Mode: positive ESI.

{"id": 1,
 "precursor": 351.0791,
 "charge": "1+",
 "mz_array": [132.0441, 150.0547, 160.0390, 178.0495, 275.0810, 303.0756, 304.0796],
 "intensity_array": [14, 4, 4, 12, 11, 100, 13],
 "ann": ["C8H6NO+", "", "", "C9H8NO3+", "C17H11N2O2+ (C2H4OS lost)", "C18H11N2O3+ (CH4S lost)", ""]}
Annotation: Likely formula C19H14N2O3S ([M+H]+, ion C19H15N2O3S+). Retention 343 s.

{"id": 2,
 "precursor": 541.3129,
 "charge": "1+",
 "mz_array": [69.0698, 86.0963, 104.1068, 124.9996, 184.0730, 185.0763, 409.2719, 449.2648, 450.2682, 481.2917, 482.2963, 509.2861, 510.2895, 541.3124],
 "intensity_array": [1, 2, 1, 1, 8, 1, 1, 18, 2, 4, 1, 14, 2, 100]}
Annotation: Neutral losses: CH4O to 509.2861, C2H4O2 to 481.2917. Low-mass fragments fit 104.1068 C5H14NO+, 86.0963 C5H12N+. No confident formula. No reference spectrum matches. Retention 366 s.

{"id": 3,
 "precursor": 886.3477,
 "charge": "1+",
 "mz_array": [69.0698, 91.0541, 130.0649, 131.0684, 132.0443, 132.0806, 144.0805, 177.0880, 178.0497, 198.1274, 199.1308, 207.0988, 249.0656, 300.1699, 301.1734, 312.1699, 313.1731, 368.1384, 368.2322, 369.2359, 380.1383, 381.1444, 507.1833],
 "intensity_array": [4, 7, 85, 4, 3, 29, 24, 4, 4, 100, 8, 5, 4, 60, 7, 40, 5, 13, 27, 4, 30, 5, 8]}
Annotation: Low-mass fragments fit 144.0805 C10H10N+, 132.0806 C9H10N+, 130.0649 C9H8N+, 91.0541 C7H7+. Often a marker: 130.0649 (indole methylene); isomers are possible. No confident formula. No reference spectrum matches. Retention 321 s.

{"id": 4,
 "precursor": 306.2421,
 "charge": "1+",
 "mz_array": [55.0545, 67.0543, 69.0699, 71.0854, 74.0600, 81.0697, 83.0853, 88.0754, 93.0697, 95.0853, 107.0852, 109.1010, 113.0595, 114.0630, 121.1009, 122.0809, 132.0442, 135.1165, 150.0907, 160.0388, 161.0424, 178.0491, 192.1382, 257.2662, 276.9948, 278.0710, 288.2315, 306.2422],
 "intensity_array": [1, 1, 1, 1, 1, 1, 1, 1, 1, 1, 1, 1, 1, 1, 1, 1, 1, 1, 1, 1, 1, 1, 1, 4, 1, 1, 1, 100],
 "ann": ["C4H7+", "C5H7+", "C5H9+", "C5H11+", "C3H8NO+", "C6H9+", "C6H11+", "C4H10NO+", "C7H9+", "C7H11+", "C8H11+", "C8H13+", "C6H9O2+", "", "C9H13+", "", "C8H6NO+", "C10H15+", "C9H12NO+", "", "", "", "C12H18NO+", "", "", "", "C19H30NO+ (H2O lost)", "precursor"]}
Annotation: Ion formula C19H32NO2+; adduct and structure open. Retention 344 s.

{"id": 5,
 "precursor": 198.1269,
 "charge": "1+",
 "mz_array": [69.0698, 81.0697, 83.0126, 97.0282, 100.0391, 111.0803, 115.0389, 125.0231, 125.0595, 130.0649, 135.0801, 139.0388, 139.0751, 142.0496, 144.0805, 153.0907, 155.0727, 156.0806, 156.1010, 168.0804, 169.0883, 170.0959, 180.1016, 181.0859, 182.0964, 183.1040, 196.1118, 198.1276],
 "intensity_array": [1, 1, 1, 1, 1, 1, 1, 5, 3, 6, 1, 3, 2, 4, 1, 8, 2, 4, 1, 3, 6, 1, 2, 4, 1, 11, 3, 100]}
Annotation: Likely formula C14H15N ([M+H]+, ion C14H16N+). Retention 321 s.

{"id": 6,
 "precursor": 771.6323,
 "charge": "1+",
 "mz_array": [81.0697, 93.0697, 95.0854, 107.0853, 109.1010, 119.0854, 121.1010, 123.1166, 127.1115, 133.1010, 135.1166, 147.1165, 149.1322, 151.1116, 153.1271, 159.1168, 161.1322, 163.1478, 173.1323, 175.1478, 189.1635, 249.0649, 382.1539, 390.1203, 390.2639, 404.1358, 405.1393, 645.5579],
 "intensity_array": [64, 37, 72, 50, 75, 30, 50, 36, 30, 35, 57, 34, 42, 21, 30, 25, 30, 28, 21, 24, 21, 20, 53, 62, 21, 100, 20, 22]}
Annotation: Low-mass fragments fit 173.1323 C13H17+, 163.1478 C12H19+, 161.1322 C12H17+, 159.1168 C12H15+, 153.1271 C10H17O+, 151.1116 C10H15O+, 149.1322 C11H17+, 147.1165 C11H15+, 135.1166 C10H15+, 133.1010 C10H13+, 127.1115 C8H15O+, 123.1166 C9H15+, 121.1010 C9H13+, 119.0854 C9H11+, 109.1010 C8H13+, 107.0853 C8H11+, 95.0854 C7H11+, 93.0697 C7H9+, 81.0697 C6H9+. No confident formula. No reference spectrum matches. Retention 329 s.

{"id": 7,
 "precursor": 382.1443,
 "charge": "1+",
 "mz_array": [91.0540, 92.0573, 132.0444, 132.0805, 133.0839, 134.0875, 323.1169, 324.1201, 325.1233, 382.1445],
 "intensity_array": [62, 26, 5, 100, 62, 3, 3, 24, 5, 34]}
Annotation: Low-mass fragments fit 132.0805 C9H10N+, 91.0540 C7H7+. Often a marker: 91.0540 (benzyl or tropylium); isomers are possible. Tentative formulas, best first: C13H24N3O10+, score 0.32. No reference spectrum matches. Retention 320 s.

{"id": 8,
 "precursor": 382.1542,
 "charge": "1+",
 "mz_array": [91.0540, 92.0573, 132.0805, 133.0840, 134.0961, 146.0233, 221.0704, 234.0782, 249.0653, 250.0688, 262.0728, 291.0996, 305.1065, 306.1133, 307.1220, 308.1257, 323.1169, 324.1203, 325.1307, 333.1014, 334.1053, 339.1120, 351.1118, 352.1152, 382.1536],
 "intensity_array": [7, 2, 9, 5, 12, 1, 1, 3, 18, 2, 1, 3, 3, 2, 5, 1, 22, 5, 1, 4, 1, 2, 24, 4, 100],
 "ann": ["C7H7+ benzyl/tropylium", "", "C9H10N+", "", "C9H12N+", "", "C14H9N2O+", "C15H10N2O+•", "C15H9N2O2+", "", "", "C17H13N3O2+•", "C22H13N2+ (C2H7NO2 lost)", "", "C22H15N2+ (C2H5NO2 lost)", "", "C22H15N2O+ (C2H5NO lost)", "", "", "C23H13N2O+ (CH7NO lost)", "", "C22H15N2O2+ (C2H5N lost)", "C23H15N2O2+ (CH5N lost)", "", "precursor"]}
Annotation: Likely Benzomalvin-A, CN1C(=O)c2ccccc2-n2c(nc3ccccc3c2=O)C1Cc1ccccc1 (C24H19N3O2, [M+H]+). Retention 376 s.
Candidates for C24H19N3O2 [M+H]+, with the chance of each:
  Benzomalvin-A, CN1C(=O)c2ccccc2-n2c(nc3ccccc3c2=O)C1Cc1ccccc1 0.87
  none of these 0.13

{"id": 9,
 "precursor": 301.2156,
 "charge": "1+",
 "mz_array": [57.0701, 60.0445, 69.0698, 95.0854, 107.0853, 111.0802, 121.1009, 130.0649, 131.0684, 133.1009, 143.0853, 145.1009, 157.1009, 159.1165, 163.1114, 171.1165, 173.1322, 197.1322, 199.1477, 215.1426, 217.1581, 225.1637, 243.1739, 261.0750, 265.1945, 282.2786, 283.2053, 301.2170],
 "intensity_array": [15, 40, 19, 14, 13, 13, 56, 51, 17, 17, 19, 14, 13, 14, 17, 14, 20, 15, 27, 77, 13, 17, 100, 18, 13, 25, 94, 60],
 "ann": ["C4H9+", "", "C5H9+", "C7H11+", "C8H11+", "C7H11O+", "C9H13+", "", "", "C10H13+", "C11H11+", "C11H13+", "C12H13+", "C12H15+", "C11H15O+", "C13H15+", "C13H17+", "C15H17+", "C15H19+", "C15H19O+ (C5H10O lost)", "C15H21O+ (C5H8O lost)", "C17H21+ (C3H8O2 lost)", "C17H23O+ (C3H6O lost)", "", "C20H25+ (2 H2O lost)", "", "C20H27O+ (H2O lost)", "precursor"]}
Annotation: Likely formula C20H28O2 ([M+H]+, ion C20H29O2+). Retention 364 s.
Candidates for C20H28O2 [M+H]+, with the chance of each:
  11-cis-3-hydroxyretinal, CC(C=CC=C(C)C=CC1=C(C)CC(O)CC1(C)C)=CC=O 0.09
  CC(C)(O)c1ccc2c(c1)CCC1C(C)(C)C(=O)CCC21C 0.03
  none of these 0.88

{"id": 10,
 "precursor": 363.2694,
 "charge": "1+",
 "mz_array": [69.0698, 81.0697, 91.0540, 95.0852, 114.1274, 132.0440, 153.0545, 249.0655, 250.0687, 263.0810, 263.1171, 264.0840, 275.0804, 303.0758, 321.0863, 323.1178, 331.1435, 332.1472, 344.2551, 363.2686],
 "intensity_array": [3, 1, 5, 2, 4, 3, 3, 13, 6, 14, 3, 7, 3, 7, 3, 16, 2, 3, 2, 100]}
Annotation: Low-mass fragments fit 153.0545 C8H9O3+, 114.1274 C7H16N+, 95.0852 C7H11+, 91.0540 C7H7+, 81.0697 C6H9+, 69.0698 C5H9+. Often a marker: 91.0540 (benzyl or tropylium); isomers are possible. No confident formula. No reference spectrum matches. Retention 345 s.

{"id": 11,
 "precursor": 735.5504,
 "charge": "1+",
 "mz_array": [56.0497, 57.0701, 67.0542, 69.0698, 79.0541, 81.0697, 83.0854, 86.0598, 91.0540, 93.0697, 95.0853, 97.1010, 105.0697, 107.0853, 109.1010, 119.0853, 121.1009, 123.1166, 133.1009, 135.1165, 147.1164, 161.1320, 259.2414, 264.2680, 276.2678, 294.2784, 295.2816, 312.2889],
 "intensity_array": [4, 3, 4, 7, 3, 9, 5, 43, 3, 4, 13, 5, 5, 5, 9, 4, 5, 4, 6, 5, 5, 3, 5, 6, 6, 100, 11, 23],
 "ann": ["", "", "C5H7+", "C5H9+", "", "C6H9+", "C6H11+", "C4H8NO+", "", "C7H9+", "C7H11+", "C7H13+", "C8H9+", "C8H11+", "C8H13+", "C9H11+", "C9H13+", "", "C10H13+", "C10H15+", "C11H15+", "", "C19H31+", "C18H34N+", "C19H34N+", "C19H36NO+", "", "C19H38NO2+"]}
Annotation: Best ion formula, uncertain: C42H75N2O8+. Retention 367 s.

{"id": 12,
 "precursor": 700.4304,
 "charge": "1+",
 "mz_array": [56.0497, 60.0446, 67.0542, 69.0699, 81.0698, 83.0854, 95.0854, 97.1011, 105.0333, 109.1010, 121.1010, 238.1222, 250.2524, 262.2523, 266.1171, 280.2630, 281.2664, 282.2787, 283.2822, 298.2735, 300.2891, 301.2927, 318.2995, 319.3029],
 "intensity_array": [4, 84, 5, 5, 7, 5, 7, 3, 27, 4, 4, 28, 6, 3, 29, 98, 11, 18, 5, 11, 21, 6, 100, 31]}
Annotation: Low-mass fragments fit 95.0854 C7H11+, 81.0698 C6H9+, 60.0446 C2H6NO+. Tentative formulas, best first: C42H58N3O6+, score 0.14. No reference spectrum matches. Retention 357 s.

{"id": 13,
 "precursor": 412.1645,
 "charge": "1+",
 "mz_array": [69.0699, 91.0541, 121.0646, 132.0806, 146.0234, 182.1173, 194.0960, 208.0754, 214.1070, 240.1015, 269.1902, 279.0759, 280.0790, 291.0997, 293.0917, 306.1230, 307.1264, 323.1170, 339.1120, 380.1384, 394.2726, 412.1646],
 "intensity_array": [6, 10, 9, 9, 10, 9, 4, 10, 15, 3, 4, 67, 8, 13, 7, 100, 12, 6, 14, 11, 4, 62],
 "ann": ["C5H9+", "C7H7+", "C8H9O+", "C9H10N+", "", "", "C14H12N+", "C14H10NO+", "", "", "", "C16H11N2O3+", "", "C17H13N3O2+•", "C17H13N2O3+", "C18H16N3O2+", "", "C22H15N2O+ (C3H7NO2 lost)", "C22H15N2O2+ (C3H7NO lost)", "C24H18N3O2+ (CH4O lost)", "", "precursor"]}
Annotation: Best ion formula, uncertain: C25H22N3O3+. Retention 358 s.

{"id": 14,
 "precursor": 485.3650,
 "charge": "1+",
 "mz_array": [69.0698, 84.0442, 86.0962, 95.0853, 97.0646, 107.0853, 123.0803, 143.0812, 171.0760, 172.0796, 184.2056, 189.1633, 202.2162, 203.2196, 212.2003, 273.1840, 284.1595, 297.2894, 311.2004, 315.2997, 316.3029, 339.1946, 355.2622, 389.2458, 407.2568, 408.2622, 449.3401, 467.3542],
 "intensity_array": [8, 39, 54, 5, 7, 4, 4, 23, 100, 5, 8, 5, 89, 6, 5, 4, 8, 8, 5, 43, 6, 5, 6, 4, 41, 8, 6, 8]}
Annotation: Low-mass fragments fit 171.0760 C7H11N2O3+, 143.0812 C6H11N2O2+, 97.0646 C6H9O+, 86.0962 C5H12N+, 84.0442 C4H6NO+, 69.0698 C5H9+. Often a marker: 86.0962 (leucine or isoleucine immonium), 84.0442 (glutamate or glutamine fragment); isomers are possible. No confident formula. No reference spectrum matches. Retention 332 s.

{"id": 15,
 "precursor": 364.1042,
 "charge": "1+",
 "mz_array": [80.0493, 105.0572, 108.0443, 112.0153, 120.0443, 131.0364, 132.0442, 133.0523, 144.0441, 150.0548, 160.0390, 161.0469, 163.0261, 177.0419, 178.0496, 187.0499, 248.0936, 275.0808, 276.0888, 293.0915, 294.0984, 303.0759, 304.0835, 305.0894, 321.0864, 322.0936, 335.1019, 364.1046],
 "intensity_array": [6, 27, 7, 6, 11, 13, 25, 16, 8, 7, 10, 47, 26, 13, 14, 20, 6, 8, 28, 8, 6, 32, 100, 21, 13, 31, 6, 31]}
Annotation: Neutral losses: C2H2O to 322.0936, C2H4O2 to 304.0835. Low-mass fragments fit 108.0443 C6H6NO+, 80.0493 C5H6N+. No confident formula. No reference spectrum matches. Retention 336 s.

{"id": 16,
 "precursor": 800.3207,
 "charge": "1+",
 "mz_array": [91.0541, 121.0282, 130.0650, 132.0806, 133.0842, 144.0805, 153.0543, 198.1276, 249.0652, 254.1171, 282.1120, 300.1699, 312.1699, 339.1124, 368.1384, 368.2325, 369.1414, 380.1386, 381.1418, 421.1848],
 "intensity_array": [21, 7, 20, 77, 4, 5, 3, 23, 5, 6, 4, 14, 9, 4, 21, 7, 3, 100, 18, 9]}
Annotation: Low-mass fragments fit 144.0805 C10H10N+, 132.0806 C9H10N+, 130.0650 C9H8N+, 91.0541 C7H7+. Often a marker: 130.0650 (indole methylene), 91.0541 (benzyl or tropylium); isomers are possible. No confident formula. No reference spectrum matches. Retention 322 s.

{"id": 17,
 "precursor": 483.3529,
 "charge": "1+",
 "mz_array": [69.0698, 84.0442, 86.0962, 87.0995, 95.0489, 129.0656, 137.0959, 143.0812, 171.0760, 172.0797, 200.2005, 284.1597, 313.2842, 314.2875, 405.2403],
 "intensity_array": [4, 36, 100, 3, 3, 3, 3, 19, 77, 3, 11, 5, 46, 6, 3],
 "ann": ["", "C4H6NO+", "C5H12N+", "", "", "", "", "C6H11N2O2+", "C7H11N2O3+", "", "C12H26NO+", "C13H22N3O4+", "C18H37N2O2+", "", ""]}
Annotation: Best ion formula, uncertain: C25H47N4O5+. Retention 340 s.

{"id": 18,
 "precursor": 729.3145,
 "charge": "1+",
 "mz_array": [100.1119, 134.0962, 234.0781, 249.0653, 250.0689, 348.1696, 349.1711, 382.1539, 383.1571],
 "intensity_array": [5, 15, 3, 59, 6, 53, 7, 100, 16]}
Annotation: Low-mass fragments fit 134.0962 C9H12N+, 100.1119 C6H14N+. No confident formula. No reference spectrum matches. Retention 326 s.

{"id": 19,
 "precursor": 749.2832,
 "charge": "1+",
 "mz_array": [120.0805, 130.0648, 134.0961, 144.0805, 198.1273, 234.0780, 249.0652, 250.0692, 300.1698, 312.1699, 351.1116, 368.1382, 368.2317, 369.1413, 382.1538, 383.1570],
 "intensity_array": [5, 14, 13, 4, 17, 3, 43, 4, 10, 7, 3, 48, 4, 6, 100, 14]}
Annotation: Low-mass fragments fit 134.0961 C9H12N+, 130.0648 C9H8N+. Tentative formulas, best first: C38H45N4O10S+, score 0.12. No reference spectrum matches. Retention 324 s.

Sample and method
Source given for the study: Alternaria
Instrument: Q Exactive
Run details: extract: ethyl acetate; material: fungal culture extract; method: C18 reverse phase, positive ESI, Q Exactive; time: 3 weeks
Title: Chemical and Genetic Fungal Diversity
Repository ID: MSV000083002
